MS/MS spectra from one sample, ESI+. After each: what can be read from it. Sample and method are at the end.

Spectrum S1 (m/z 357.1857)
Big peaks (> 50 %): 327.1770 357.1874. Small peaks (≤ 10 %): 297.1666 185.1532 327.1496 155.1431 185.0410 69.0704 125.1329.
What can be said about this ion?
Tentative composition C16H30NaO7+. (p = 0.62). Retention 9.5 min.
Peak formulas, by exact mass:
  m/z 357.1874 C16H30NaO7+ (precursor)
  m/z 327.1770 C15H28NaO6+ (loss of CH2O)
  m/z 297.1666 C14H26NaO5+ (loss of C2H4O2)
  m/z 185.1532 C11H21O2+

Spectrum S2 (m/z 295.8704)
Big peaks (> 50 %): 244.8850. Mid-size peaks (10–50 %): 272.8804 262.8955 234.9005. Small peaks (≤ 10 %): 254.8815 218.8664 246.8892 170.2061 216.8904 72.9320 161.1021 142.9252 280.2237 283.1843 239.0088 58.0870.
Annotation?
Likely inorganic or metal-containing ion. (p = 0.80). Retention 7.1 min.

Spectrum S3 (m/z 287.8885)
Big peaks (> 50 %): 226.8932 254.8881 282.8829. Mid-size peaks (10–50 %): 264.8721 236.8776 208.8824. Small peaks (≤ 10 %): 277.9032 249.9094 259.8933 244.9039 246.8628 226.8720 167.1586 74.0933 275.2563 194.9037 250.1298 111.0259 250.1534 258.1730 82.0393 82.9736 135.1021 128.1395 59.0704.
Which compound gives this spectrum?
Likely inorganic or metal-containing ion. (p = 0.80). Retention 7.9 min.

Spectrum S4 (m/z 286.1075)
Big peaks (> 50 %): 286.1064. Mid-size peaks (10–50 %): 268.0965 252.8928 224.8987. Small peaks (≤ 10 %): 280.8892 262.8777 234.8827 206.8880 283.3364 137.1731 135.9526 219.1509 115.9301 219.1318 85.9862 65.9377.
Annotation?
Likely formula C16H15NO4 ([M+H]+, ion C16H16NO4+). Retention 8.4 min.

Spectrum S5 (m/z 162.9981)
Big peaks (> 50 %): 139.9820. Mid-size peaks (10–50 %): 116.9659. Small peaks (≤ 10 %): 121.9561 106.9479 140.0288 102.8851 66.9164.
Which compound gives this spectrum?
Likely inorganic or metal-containing ion. A better scan would help confirm this. (p = 0.50). Retention 8.3 min.

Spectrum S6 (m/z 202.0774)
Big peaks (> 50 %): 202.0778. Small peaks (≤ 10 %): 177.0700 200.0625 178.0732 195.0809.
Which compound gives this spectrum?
Reads as calcium adduct ion (CaC10H14N2+). (p = 0.77). Retention 6.4 min.

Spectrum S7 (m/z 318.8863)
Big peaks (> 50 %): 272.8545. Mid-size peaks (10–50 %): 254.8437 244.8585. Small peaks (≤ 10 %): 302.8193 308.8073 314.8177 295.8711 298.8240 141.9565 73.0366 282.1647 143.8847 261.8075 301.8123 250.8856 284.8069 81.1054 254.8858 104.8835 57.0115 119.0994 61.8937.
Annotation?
Likely inorganic or metal-containing ion. (p = 0.80). Retention 8.0 min.

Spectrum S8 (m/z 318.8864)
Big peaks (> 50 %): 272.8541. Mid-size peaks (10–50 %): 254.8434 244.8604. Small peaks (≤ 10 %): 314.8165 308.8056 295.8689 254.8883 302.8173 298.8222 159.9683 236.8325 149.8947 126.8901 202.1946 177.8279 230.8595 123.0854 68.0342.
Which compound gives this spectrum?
Likely inorganic or metal-containing ion. (p = 0.80). Retention 6.2 min.

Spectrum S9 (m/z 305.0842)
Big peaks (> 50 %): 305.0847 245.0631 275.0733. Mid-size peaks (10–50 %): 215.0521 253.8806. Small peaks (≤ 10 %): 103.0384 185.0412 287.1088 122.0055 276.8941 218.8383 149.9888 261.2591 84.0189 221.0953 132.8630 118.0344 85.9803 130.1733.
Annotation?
Tentative composition C10H18NaO9+. (p = 0.62). Retention 9.3 min.
Peak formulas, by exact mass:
  m/z 305.0847 C10H18NaO9+ (precursor)
  m/z 275.0733 C9H16NaO8+ (loss of CH2O)
  m/z 245.0631 C8H14NaO7+ (loss of C2H4O2)
  m/z 215.0521 C7H12NaO6+ (loss of C3H6O3)
  m/z 185.0412 C6H10NaO5+
  m/z 103.0384 C4H7O3+

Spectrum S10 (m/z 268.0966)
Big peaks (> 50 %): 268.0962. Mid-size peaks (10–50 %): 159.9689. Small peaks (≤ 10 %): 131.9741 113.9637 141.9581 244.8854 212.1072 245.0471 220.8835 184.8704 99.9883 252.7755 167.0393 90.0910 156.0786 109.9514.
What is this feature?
Tentative composition C16H14NO3+. A better scan would help confirm this. Retention 9.2 min.

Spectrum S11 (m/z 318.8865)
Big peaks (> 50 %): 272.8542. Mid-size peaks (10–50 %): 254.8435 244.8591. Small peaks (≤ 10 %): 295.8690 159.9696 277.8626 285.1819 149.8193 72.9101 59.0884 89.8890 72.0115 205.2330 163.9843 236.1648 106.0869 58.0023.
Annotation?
Likely inorganic or metal-containing ion. (p = 0.80). Retention 9.3 min.

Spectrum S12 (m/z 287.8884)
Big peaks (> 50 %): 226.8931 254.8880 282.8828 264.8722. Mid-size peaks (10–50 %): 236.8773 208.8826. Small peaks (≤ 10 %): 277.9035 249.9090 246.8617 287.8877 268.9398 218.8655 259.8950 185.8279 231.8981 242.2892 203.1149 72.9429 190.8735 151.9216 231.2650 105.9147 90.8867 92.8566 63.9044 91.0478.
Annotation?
Likely inorganic or metal-containing ion. (p = 0.80). Retention 7.4 min.

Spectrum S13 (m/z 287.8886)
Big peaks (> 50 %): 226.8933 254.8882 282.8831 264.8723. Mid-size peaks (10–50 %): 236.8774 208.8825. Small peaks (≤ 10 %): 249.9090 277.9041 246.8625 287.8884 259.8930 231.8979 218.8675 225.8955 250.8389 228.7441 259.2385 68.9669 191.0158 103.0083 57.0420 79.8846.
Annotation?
Likely inorganic or metal-containing ion. (p = 0.80). Retention 8.6 min.

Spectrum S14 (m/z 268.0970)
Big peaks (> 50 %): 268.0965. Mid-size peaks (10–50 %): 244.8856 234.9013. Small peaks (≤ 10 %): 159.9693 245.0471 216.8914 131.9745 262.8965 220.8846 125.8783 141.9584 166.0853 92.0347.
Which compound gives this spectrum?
Tentative composition C16H14NO3+. A better scan would help confirm this. Retention 7.7 min.

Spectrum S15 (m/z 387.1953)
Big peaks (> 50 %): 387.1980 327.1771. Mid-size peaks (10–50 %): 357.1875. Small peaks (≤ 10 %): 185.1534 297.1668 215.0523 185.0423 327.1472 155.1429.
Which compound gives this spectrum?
Tentative composition C17H32NaO8+. (p = 0.70). Retention 9.5 min.
Peak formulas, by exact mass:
  m/z 387.1980 C17H32NaO8+ (precursor)
  m/z 357.1875 C16H30NaO7+ (loss of CH2O)
  m/z 327.1771 C15H28NaO6+ (loss of C2H4O2)
  m/z 215.0523 C7H12NaO6+
  m/z 185.1534 C11H21O2+

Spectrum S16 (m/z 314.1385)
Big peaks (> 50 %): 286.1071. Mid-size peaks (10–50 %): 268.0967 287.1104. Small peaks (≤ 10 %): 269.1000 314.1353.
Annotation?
[M+H]+ of C18H19NO4, probably Coumarin 314, CCOC(=O)c1cc2cc3c4c(c2oc1=O)CCCN4CCC3. (p = 0.86). Retention 8.4 min.
Ranked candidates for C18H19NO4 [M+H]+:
  Coumarin 314, CCOC(=O)c1cc2cc3c4c(c2oc1=O)CCCN4CCC3 86%
  something else 14%
Peak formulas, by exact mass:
  m/z 314.1353 C18H20NO4+ (precursor)
  m/z 286.1071 C16H16NO4+ (loss of C2H4)
  m/z 268.0967 C16H14NO3+ (loss of C2H6O)

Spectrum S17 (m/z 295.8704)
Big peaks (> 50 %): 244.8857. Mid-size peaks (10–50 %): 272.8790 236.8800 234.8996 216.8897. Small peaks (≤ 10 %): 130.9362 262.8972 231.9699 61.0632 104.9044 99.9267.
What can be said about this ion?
Likely inorganic or metal-containing ion. (p = 0.80). Retention 7.9 min.

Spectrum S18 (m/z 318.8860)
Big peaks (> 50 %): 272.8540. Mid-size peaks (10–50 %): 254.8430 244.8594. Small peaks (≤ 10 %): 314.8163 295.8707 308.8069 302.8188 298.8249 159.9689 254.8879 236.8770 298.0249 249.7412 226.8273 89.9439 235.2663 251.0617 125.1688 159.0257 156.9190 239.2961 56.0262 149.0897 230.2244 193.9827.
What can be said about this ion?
Likely inorganic or metal-containing ion. (p = 0.80). Retention 7.3 min.

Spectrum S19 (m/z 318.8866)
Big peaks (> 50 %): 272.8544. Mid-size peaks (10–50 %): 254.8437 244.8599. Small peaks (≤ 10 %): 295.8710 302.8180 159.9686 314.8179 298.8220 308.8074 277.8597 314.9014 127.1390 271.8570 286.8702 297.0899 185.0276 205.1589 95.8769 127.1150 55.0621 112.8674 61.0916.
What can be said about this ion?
Likely inorganic or metal-containing ion. (p = 0.80). Retention 8.7 min.

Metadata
Instrument: LTQ Orbitrap Elite
This injection: run type: pooled QC
Study: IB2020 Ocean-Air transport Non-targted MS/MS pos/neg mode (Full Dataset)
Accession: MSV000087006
